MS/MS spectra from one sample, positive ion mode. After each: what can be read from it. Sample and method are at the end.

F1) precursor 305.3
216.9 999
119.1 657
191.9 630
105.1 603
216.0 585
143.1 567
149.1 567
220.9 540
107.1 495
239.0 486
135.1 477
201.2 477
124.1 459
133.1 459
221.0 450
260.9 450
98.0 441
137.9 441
Tentative composition C20H33O2+. This scan alone may not settle the call. RT 7.8 min.

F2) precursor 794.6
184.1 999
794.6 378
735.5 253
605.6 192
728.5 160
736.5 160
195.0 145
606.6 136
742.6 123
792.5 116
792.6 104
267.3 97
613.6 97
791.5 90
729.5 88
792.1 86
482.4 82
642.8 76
Tentative composition C46H85NO7P+. RT 8.1 min.

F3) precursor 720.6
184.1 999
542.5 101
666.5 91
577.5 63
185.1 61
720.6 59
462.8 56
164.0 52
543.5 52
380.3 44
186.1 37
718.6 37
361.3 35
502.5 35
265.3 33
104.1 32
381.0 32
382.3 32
Tentatively the lipid PC O-32:0 (C40H82NO7P, [M+H]+). RT 8.5 min.

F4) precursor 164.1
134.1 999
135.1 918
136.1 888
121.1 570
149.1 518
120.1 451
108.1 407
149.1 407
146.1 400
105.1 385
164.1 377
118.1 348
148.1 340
Likely formula C11H17N ([M+H]+, ion C11H18N+). RT 8.6 min.

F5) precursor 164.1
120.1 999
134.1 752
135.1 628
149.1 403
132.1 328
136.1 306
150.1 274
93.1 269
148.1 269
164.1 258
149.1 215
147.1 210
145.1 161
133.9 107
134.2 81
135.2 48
Tentative composition C11H18N+. This scan alone may not settle the call. RT 8.6 min.

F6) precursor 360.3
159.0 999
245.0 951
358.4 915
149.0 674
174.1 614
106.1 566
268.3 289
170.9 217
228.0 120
Tentative composition C22H43NNaO+. This ion alone may not settle the call. RT 9.1 min.

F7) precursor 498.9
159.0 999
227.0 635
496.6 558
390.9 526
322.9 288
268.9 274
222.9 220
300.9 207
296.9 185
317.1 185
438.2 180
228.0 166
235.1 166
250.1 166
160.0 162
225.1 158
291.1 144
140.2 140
Likely inorganic or metal-containing ion. RT 9.2 min.

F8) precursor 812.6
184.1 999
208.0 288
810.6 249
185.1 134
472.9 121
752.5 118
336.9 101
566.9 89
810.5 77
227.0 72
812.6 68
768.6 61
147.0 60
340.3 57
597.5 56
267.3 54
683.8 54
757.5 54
Probably PC 38:3, C46H86NO8P, as [M+H]+. RT 9.2 min.

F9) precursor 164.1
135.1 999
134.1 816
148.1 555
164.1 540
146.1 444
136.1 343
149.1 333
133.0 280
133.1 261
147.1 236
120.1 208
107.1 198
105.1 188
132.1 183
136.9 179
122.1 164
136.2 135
The ion is C11H18N+. This scan alone may not settle the call. RT 9.2 min.

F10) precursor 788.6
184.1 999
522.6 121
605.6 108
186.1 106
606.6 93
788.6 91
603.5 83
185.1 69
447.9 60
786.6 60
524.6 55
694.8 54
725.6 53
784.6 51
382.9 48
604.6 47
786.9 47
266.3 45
Probably PC 36:1, C44H86NO8P, as [M+H]+. This scan alone may not settle the call. RT 9.3 min.

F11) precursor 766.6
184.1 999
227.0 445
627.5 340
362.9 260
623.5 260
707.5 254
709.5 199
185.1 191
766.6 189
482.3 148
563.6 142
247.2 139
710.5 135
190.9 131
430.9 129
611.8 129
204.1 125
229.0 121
Tentative composition C44H81NO7P+. This scan alone may not settle the call. RT 9.6 min.

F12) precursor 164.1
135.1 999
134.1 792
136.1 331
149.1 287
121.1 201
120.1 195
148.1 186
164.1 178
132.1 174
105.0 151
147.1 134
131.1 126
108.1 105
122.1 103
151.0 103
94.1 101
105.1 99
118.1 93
The ion is C11H18N+. This scan alone may not settle the call. RT 9.8 min.

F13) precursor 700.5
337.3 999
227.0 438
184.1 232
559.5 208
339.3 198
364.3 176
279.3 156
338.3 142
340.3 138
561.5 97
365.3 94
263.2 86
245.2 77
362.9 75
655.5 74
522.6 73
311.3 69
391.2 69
Tentative composition C39H75NO7P+. RT 9.8 min.

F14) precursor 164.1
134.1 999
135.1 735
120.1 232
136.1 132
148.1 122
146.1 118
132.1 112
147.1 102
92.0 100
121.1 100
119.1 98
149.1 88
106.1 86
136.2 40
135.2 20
Likely formula C11H17N ([M+H]+, ion C11H18N+). RT 9.8 min.

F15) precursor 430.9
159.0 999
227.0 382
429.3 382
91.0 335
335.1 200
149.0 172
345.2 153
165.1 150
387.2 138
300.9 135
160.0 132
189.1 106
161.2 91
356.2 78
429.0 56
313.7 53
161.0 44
Likely inorganic or metal-containing ion. RT 9.8 min.

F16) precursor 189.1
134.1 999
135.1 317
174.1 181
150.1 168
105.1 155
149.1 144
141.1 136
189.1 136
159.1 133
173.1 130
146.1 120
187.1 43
Tentative composition C12H17N2+. This scan alone may not settle the call. RT 9.9 min.

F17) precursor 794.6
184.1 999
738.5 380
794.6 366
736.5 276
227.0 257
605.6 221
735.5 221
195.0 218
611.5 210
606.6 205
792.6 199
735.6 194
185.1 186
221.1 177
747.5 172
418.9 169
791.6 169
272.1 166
Tentative composition C44H86NNaO7P+. This ion alone may not settle the call. RT 9.9 min.

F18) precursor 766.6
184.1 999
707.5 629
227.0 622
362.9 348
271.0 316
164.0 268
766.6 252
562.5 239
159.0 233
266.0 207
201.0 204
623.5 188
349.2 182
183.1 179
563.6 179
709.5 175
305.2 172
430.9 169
Tentative composition C44H81NO7P+. RT 10.0 min.

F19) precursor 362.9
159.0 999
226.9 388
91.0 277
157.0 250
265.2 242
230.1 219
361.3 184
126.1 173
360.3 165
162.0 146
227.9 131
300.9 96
Likely inorganic or metal-containing ion. This scan alone may not settle the call. RT 10.0 min.

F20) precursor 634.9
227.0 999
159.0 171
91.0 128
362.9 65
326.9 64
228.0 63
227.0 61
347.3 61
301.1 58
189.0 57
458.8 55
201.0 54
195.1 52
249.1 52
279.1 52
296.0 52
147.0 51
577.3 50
Likely inorganic or metal-containing ion. RT 10.0 min.

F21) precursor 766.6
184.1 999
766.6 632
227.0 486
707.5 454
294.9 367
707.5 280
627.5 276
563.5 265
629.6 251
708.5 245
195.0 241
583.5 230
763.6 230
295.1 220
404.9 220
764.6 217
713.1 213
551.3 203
Tentative composition C44H81NO7P+. This scan alone may not settle the call. RT 10.1 min.

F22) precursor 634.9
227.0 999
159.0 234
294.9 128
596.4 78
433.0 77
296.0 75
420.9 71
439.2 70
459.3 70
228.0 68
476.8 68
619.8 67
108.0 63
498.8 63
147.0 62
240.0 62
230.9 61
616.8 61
Likely inorganic or metal-containing ion. RT 10.1 min.

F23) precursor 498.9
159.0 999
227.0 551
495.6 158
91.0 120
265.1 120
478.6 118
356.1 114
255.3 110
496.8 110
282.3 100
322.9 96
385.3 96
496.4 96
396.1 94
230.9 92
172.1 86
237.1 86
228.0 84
Likely inorganic or metal-containing ion. This scan alone may not settle the call. RT 10.1 min.

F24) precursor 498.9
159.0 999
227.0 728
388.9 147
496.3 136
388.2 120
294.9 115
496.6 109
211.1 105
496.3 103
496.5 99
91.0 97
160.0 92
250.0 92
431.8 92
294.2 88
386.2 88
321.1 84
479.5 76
Likely inorganic or metal-containing ion. This scan alone may not settle the call. RT 10.1 min.

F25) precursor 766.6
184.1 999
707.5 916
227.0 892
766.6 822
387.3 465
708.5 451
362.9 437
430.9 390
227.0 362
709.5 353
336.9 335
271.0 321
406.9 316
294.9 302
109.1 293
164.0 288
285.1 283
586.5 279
Tentative composition C44H81NO7P+. This scan alone may not settle the call. RT 10.1 min.

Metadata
Source: Homo sapiens
Instrument: maXis
Sample metadata: material: sputum; method: Bruker maXis qTOF, positive mode, LC-MS/MS; clinical group: cystic fibrosis; extract: ethyl acetate then methanol
Dataset: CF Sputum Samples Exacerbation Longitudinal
Tags: cystic fibrosis, sputum
